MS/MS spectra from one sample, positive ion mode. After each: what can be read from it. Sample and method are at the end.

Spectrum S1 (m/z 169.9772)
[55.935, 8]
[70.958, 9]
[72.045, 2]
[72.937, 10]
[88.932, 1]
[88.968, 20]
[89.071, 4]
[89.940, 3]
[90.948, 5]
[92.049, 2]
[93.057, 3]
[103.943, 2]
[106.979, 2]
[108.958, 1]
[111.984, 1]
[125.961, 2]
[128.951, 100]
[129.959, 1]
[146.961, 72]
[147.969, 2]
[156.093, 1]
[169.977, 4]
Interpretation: Reads as inorganic or metal-containing ion. (p = 0.80). RT 329 s.

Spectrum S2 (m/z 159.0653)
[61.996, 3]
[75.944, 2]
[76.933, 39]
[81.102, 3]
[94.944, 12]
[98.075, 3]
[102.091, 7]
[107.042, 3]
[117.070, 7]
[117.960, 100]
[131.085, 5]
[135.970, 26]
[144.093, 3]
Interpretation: Reads as inorganic or metal-containing ion. (p = 0.80). RT 342 s.

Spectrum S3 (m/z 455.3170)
[65.077, 3]
[81.070, 8] C6H9+
[94.878, 3]
[95.086, 14] C7H11+
[105.070, 5] C8H9+
[109.101, 9] C8H13+
[119.085, 15] C9H11+
[121.101, 6] C9H13+
[133.101, 6] C10H13+
[145.101, 8] C11H13+
[147.117, 5] C11H15+
[149.132, 14] C11H17+
[159.117, 5] C12H15+
[161.132, 6] C12H17+
[171.117, 5] C13H15+
[173.132, 14] C13H17+
[175.148, 7] C13H19+
[177.164, 6] C13H21+
[187.148, 7] C14H19+
[203.179, 7] C15H23+
[413.267, 79] C26H37O4+ loss of C3H6
[414.270, 100]
[415.276, 15]
[455.315, 19] C29H43O4+ precursor
Interpretation: Ion formula probably C29H43O4+. A better scan would help confirm this. (p = 0.66). RT 327 s.

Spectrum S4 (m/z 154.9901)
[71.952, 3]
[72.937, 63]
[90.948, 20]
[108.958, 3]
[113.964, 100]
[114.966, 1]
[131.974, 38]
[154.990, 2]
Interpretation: Reads as inorganic or metal-containing ion. (p = 0.80). RT 349 s.

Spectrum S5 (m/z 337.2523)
[81.070, 34] C6H9+
[85.065, 23] C5H9O+
[95.086, 26] C7H11+
[107.086, 38] C8H11+
[121.101, 31] C9H13+
[145.101, 35] C11H13+
[157.101, 31] C12H13+
[209.133, 40] C16H17+
[213.164, 41] C16H21+
[319.242, 100] C24H31+ loss of H2O
[320.244, 29]
Interpretation: The ion is C24H33O+. A better scan would help confirm this. (p = 0.98). RT 335 s.

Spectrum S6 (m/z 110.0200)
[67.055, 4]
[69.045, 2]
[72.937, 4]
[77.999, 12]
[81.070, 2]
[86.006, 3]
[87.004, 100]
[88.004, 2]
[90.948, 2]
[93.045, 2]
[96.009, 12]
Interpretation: Likely magnesium adduct ion: MgC2H4N3O+. A better scan would help confirm this. (p = 0.90). RT 332 s.

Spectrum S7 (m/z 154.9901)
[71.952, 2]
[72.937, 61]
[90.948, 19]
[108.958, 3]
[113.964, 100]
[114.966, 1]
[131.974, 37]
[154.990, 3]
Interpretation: Reads as inorganic or metal-containing ion. (p = 0.80). RT 328 s.

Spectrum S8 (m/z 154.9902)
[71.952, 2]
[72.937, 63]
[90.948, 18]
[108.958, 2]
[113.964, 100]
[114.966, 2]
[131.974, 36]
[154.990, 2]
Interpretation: Reads as inorganic or metal-containing ion. (p = 0.80). RT 339 s.

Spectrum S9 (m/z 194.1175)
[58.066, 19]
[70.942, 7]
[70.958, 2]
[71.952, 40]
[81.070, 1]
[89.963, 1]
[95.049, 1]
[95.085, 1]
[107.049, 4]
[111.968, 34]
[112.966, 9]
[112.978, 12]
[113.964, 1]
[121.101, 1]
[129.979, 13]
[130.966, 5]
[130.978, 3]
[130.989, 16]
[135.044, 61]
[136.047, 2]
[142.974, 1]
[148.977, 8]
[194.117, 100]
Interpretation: C11H16NO2+; most likely C11H16NO2 as [M]+. No structure assigned. RT 362 s.

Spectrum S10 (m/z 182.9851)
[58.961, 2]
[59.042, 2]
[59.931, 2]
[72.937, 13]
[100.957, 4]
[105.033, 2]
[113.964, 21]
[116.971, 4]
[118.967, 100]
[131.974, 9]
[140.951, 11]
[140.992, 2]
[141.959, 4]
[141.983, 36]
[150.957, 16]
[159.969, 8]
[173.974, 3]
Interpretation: Reads as inorganic or metal-containing ion. (p = 0.80). RT 354 s.

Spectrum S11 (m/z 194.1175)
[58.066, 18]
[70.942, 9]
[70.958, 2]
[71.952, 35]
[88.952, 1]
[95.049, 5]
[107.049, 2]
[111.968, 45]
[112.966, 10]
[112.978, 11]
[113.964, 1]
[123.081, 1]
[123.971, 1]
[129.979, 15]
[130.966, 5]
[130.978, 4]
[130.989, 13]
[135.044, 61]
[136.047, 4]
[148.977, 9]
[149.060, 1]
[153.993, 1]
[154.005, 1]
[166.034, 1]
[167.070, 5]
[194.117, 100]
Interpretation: C11H16NO2+; most likely C11H16NO2 as [M]+. No structure assigned. RT 340 s.

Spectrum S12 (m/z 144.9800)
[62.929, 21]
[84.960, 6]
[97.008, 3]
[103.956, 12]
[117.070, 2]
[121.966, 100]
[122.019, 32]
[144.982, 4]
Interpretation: Reads as inorganic or metal-containing ion. (p = 0.80). RT 340 s.

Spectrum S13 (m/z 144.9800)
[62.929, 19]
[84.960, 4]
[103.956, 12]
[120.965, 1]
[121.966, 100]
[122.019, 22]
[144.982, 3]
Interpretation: Reads as inorganic or metal-containing ion. (p = 0.80). RT 370 s.

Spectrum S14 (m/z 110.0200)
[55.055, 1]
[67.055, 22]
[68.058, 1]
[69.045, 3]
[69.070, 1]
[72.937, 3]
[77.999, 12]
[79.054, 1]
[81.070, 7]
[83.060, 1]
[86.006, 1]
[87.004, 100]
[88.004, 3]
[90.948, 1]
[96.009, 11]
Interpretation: Likely magnesium adduct ion: MgC2H4N3O+. A better scan would help confirm this. (p = 0.90). RT 322 s.

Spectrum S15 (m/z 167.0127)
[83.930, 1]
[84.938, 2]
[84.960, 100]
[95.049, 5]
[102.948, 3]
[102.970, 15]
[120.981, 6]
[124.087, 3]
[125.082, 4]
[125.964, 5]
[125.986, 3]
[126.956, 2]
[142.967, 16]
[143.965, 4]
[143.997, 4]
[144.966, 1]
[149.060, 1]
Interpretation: Reads as inorganic or metal-containing ion. (p = 0.80). RT 356 s.

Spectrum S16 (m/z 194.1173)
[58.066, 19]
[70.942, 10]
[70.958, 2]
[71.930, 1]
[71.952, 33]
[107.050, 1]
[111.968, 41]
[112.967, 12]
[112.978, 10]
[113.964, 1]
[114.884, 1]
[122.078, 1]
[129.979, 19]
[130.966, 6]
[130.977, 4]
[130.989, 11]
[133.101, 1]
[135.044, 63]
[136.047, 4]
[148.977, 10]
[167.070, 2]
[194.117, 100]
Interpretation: C11H16NO2+; most likely C11H16NO2 as [M]+. No structure assigned. RT 329 s.

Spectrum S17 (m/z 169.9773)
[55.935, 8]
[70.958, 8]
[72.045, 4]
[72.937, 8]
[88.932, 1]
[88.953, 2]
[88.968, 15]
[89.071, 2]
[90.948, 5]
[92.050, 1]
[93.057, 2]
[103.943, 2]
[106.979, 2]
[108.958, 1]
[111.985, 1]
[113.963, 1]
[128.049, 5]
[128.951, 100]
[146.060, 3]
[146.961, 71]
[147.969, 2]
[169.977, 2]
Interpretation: Reads as inorganic or metal-containing ion. (p = 0.80). RT 354 s.

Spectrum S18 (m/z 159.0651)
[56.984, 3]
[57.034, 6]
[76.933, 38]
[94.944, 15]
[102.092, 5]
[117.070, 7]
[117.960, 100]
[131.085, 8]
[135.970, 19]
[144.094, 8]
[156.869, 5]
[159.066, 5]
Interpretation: Reads as inorganic or metal-containing ion. (p = 0.80). RT 353 s.

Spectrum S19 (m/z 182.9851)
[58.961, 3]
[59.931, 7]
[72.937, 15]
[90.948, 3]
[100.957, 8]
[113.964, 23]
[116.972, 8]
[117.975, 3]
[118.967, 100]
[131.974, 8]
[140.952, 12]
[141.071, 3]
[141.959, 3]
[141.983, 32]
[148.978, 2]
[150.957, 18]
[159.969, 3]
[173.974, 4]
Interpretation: Reads as inorganic or metal-containing ion. (p = 0.80). RT 341 s.

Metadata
Species: Rattus
Instrument: Q Exactive
Preparation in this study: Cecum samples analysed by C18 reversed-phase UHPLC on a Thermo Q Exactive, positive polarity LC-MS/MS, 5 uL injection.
Material: cecum
Method: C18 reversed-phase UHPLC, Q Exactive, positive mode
Title: SEED - Rat Cecum
MassIVE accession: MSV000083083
